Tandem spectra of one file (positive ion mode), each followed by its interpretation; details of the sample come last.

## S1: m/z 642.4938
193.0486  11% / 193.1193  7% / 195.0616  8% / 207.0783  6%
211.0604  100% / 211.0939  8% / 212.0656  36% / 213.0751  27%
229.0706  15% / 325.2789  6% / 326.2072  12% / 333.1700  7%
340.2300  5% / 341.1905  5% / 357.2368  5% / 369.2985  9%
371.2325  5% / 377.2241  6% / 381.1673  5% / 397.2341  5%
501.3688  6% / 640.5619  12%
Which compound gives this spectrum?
Likely formula C36H64O8 ([M+NH4]+, ion C36H68NO8+). Another ion of the same compound would help confirm this. RT 10.4 min.
Assigned peaks: 369.2985 C22H41O4+ | 333.1700 C19H25O5+ | 326.2072 C18H30O5+• | 229.0706 C10H13O6+ | 213.0751 C10H13O5+ | 211.0604 C10H11O5+ | 193.0486 C10H9O4+

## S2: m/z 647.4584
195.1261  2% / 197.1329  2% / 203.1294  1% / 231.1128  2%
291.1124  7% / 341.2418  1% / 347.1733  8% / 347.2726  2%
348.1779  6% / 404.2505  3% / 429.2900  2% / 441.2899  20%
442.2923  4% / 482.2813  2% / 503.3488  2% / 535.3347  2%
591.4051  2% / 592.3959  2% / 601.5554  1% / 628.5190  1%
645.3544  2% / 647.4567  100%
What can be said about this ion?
Composition C42H64O3P+; not identified further. A better scan would help confirm this. RT 10.9 min.

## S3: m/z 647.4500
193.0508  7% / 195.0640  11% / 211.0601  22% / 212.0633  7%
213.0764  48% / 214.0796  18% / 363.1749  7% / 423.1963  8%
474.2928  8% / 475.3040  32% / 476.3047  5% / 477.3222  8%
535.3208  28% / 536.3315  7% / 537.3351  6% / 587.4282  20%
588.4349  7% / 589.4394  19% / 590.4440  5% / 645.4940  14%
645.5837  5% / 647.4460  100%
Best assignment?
Best ion formula, uncertain: C36H64NaO8+. A better scan would help confirm this. RT 10.4 min.
Assigned peaks: 647.4460 precursor | 588.4349 C34H61NaO6+• | 587.4282 C34H60NaO6+ loss of C2H4O2 | 536.3315 C28H49NaO8+• | 477.3222 C28H45O6+ loss of C8H19NaO2 | 475.3040 C26H44NaO6+ loss of C10H20O2 | 474.2928 C26H43NaO6+• | 213.0764 C10H13O5+ | 211.0601 C10H11O5+ | 195.0640 C10H11O4+

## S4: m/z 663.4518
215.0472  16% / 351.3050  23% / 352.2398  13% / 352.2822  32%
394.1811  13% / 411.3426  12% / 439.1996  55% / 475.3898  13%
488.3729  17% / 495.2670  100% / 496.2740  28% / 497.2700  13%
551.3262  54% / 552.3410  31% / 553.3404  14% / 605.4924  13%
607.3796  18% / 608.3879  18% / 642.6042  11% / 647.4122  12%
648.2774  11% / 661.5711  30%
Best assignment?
Likely formula C42H63O4P ([M+H]+, ion C42H64O4P+). RT 11.5 min.

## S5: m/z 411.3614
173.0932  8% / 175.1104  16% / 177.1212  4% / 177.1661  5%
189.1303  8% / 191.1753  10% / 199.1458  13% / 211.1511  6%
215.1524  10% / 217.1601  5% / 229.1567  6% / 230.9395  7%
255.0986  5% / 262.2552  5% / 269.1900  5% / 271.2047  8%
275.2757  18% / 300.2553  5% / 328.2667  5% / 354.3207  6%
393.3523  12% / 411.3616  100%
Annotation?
Best ion formula, uncertain: C29H47O+. RT 10.6 min.

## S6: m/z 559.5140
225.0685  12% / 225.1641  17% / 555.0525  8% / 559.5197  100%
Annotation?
Best ion formula, uncertain: C34H68N2NaO2+. Another ion of the same compound would help confirm this. RT 11.4 min.

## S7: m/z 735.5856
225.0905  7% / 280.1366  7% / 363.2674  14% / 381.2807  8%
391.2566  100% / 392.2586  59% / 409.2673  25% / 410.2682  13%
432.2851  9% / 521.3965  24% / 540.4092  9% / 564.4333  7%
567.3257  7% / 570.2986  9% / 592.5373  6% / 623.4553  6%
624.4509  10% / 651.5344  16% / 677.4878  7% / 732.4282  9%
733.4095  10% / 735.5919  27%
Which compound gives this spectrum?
Best ion formula, uncertain: C43H79N2O7+. RT 10.8 min.
Assigned peaks: 735.5919 precursor | 521.3965 C30H53N2O5+ | 392.2586 C26H34NO2+ | 363.2674 C26H35O+ | 225.0905 C15H13O2+

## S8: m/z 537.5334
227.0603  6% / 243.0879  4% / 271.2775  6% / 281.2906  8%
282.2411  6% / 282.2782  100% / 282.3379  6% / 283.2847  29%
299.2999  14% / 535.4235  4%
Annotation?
Likely formula C34H68N2O2 ([M+H]+, ion C34H69N2O2+). A better scan would help confirm this. RT 11.4 min.
Possible structures for C34H68N2O2 [M+H]+ (probability): N-[2-(hexadecanoylamino)ethyl]hexadecanamide, CCCCCCCCCCCCCCCC(=O)NCCNC(=O)CCCCCCCCCCCCCCC (0.45) | something else (0.55)
Assigned peaks: 282.2782 C18H36NO+ | 282.2411 C17H32NO2+

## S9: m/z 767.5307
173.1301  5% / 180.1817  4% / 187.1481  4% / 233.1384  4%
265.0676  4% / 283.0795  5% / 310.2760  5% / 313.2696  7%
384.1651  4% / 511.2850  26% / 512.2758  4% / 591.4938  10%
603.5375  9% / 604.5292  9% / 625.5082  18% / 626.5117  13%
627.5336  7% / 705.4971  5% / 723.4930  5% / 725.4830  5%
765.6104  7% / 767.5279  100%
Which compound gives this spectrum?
Best ion formula, uncertain: C41H76NaO11+. Another ion of the same compound would help confirm this. RT 10.8 min.
Assigned peaks: 767.5279 precursor | 725.4830 C38H70NaO11+ loss of C3H6 | 627.5336 C39H72NaO4+ loss of C2H4O7 | 591.4938 C35H68NaO5+ loss of C6H8O6 | 511.2850 C25H44NaO9+ | 283.0795 C11H16NaO7+ | 265.0676 C11H14NaO6+ | 233.1384 C11H21O5+ | 187.1481 C14H19+

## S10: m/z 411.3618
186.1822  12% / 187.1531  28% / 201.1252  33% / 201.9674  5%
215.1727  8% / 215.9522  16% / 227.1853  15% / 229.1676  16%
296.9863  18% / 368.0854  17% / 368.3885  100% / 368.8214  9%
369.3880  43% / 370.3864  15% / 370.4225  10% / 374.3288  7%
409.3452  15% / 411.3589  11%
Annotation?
Composition C29H47O+; not identified further. A better scan would help confirm this. Much of the strong signal is not assigned to this ion. RT 10.4 min.

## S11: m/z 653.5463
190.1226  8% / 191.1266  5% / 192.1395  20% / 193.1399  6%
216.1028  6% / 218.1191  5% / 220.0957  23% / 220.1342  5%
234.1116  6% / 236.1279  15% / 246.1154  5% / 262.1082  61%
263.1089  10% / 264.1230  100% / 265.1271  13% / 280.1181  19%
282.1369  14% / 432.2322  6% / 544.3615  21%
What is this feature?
Best ion formula, uncertain: C38H73N2O6+. Another ion of the same compound would help confirm this. RT 10.5 min.
Assigned peaks: 280.1181 C14H18NO5+ | 264.1230 C14H18NO4+ | 262.1082 C14H16NO4+ | 236.1279 C13H18NO3+ | 234.1116 C13H16NO3+ | 220.0957 C12H14NO3+ | 191.1266 C9H19O4+ | 190.1226 C12H16NO+

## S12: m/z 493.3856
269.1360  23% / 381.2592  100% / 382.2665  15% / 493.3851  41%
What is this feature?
Likely formula C28H54O5 ([M+Na]+, ion C28H54NaO5+). RT 10.5 min.
Possible structures for C28H54O5 [M+Na]+ (probability): 2-ethylhexyl 6-[6-(2-ethylhexoxy)-6-oxohexoxy]hexanoate, CCCCC(CC)COC(=O)CCCCCOCCCCCC(=O)OCC(CC)CCCC (0.21) | CCCCC(CC)COC(=O)CC(OCC(CC)CCCC)C(=O)OCC(CC)CCCC (in silico) (0.03) | something else (0.76)
Assigned peaks: 493.3851 precursor | 381.2592 C20H38NaO5+ loss of C8H16 | 269.1360 C12H22NaO5+

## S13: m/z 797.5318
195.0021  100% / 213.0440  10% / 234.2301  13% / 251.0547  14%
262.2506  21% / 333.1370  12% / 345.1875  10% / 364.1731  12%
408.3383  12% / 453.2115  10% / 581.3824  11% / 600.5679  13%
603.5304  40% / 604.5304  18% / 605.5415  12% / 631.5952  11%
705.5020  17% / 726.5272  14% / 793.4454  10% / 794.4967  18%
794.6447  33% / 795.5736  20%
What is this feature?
Best ion formula, uncertain: C42H79NaO10P+. RT 11.2 min.
Assigned peaks: 705.5020 C36H75NaO9P+ loss of C6H4O | 603.5304 C37H72NaO4+ loss of C5H7O6P | 581.3824 C29H58O9P+ | 408.3383 C29H44O+• | 345.1875 C15H30NaO7+ | 251.0547 C12H11O6+ | 195.0021 C3H9NaO6P+

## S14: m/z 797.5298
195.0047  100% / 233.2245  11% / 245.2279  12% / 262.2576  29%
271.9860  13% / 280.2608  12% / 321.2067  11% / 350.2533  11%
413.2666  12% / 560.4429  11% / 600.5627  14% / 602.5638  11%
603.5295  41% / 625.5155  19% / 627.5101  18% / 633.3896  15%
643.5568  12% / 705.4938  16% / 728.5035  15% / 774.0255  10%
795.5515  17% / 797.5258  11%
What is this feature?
Best ion formula, uncertain: C42H79NaO10P+. RT 11.2 min.
Assigned peaks: 797.5258 precursor | 603.5295 C37H72NaO4+ loss of C5H7O6P | 602.5638 C40H74O3+• | 321.2067 C19H29O4+

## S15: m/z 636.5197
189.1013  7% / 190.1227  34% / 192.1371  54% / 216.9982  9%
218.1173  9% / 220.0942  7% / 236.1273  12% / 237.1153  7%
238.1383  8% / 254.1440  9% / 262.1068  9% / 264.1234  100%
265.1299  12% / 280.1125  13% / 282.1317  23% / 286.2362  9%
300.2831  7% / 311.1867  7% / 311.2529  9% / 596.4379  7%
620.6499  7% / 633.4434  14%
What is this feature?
Best ion formula, uncertain: C38H70NO6+. RT 10.5 min.
Assigned peaks: 286.2362 C16H32NO3+ | 265.1299 C14H19NO4+• | 264.1234 C14H18NO4+ | 262.1068 C14H16NO4+ | 236.1273 C13H18NO3+ | 218.1173 C13H16NO2+ | 190.1227 C12H16NO+

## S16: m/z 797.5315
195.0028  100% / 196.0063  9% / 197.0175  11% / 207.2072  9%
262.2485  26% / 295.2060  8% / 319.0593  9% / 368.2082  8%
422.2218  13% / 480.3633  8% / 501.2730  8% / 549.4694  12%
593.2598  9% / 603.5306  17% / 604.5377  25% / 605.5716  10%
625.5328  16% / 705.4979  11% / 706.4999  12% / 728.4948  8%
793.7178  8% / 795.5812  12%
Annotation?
Best ion formula, uncertain: C42H79NaO10P+. RT 11.2 min.
Assigned peaks: 625.5328 C38H74O4P+ loss of C4H5NaO6 | 603.5306 C37H72NaO4+ loss of C5H7O6P | 549.4694 C31H65O7+ | 295.2060 C21H27O+ | 197.0175 C3H11NaO6P+ | 195.0028 C3H9NaO6P+

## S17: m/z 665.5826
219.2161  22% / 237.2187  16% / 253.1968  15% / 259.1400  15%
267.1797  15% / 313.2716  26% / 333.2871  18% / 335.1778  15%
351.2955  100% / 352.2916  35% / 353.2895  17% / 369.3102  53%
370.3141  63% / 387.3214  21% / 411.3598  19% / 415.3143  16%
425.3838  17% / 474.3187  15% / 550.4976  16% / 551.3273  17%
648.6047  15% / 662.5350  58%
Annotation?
Best ion formula, uncertain: C40H77N2O5+. RT 10.7 min.

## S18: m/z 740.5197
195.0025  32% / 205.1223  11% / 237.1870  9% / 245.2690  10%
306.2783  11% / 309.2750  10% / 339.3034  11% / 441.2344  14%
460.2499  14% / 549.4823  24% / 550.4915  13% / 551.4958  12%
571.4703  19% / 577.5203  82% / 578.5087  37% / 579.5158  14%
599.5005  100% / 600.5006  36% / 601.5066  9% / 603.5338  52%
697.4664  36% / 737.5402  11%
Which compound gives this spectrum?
A weak lead: PE 34:1, C39H76NO8P, [M+Na]+. RT 11.2 min.
Assigned peaks: 603.5338 C37H72NaO4+ loss of C2H4NO4P | 599.5005 C37H68NaO4+ loss of C2H8NO4P | 578.5087 C34H69NNaO4+ loss of C5H7O4P | 577.5203 C37H69O4+ loss of C2H7NNaO4P | 549.4823 C33H66NaO4+ loss of C6H10NO4P | 309.2750 C18H38NaO2+ | 306.2783 C20H36NO+ | 205.1223 C13H17O2+ | 195.0025 C3H9NaO6P+

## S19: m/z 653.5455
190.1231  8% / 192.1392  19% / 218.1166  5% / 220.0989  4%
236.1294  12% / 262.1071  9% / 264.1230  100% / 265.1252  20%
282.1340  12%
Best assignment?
Best ion formula, uncertain: C38H73N2O6+. Another ion of the same compound would help confirm this. RT 10.5 min.
Assigned peaks: 282.1340 C14H20NO5+ | 264.1230 C14H18NO4+ | 262.1071 C14H16NO4+ | 218.1166 C13H16NO2+ | 190.1231 C12H16NO+

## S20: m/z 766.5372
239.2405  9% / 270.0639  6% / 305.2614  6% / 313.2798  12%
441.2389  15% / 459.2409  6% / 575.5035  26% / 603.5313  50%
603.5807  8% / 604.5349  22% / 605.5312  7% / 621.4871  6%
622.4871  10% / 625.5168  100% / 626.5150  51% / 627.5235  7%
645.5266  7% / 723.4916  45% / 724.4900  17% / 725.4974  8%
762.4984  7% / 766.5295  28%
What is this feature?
Best ion formula, uncertain: C43H77NO8P+. Likely class: Glycerophospholipids. RT 10.5 min.
Assigned peaks: 766.5295 precursor | 724.4900 C40H71NO8P+ loss of C3H6 | 626.5150 C40H68NO4+ loss of C3H9O4P | 605.5312 C42H69O2+ loss of CH8NO6P | 603.5313 C39H71O4+ loss of C4H6NO4P | 575.5035 C37H67O4+ loss of C6H10NO4P | 441.2389 C23H38O6P+

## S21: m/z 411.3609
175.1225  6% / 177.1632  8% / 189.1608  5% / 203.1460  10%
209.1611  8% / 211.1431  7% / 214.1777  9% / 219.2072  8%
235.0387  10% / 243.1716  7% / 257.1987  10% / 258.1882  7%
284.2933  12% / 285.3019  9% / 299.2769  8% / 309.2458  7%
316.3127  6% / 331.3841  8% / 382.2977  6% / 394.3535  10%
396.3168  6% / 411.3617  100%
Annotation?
Best ion formula, uncertain: C29H47O+. A better scan would help confirm this. RT 10.6 min.

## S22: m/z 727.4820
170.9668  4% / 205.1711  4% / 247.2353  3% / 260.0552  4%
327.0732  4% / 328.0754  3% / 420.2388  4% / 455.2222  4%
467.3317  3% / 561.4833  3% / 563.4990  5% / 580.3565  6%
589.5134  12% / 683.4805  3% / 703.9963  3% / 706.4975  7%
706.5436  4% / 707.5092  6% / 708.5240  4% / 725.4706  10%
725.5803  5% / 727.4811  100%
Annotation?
Best ion formula, uncertain: C45H69NaO4P+. Another ion of the same compound would help confirm this. RT 11.0 min.

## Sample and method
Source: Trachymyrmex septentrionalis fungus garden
Instrument: maXis
Material: fungus garden
Method: C18 reversed phase, ESI, maXis Q-TOF
Extract: dichloromethane/methanol
Project: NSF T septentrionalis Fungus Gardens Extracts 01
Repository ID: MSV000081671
